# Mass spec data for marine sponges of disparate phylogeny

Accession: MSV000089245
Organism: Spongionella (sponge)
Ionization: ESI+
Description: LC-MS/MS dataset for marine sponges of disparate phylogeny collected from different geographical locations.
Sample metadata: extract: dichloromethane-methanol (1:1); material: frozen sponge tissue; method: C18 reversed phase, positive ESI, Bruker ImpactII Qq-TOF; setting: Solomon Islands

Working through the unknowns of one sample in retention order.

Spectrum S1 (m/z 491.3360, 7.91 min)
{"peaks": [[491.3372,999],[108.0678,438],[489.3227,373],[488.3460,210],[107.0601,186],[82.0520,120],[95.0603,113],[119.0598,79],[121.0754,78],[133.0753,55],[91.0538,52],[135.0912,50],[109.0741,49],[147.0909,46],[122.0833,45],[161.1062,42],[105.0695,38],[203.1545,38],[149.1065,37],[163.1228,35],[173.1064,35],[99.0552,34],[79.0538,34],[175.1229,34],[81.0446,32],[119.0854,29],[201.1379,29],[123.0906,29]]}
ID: Fragments with one fitting formula: 119.0854 C9H11+, 119.0598 C7H7N2+, 107.0601 C6H7N2+, 105.0695 C8H9+, 99.0552 C4H7N2O+, 95.0603 C5H7N2+, 91.0538 C7H7+, 81.0446 C4H5N2+, 79.0538 C6H7+.

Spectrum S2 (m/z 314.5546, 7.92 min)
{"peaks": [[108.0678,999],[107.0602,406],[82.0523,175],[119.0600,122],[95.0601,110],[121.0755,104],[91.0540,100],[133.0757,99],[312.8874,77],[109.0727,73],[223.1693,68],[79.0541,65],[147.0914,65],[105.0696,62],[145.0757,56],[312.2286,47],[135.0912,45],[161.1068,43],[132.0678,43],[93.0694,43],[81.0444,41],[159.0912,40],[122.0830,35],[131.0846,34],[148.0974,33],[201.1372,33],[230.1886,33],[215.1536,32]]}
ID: Fragments with one fitting formula: 105.0696 C8H9+, 95.0601 C5H7N2+, 91.0540 C7H7+, 79.0541 C6H7+.

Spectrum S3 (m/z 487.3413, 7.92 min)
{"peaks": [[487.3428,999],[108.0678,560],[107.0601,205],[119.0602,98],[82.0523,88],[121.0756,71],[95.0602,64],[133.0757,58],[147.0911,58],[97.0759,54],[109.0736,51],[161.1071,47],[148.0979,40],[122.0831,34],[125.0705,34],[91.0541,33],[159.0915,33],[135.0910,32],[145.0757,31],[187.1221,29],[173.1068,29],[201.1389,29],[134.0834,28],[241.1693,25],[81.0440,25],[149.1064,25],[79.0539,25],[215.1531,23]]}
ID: Fragments with one fitting formula: 107.0601 C6H7N2+, 97.0759 C5H9N2+, 95.0602 C5H7N2+, 91.0541 C7H7+.
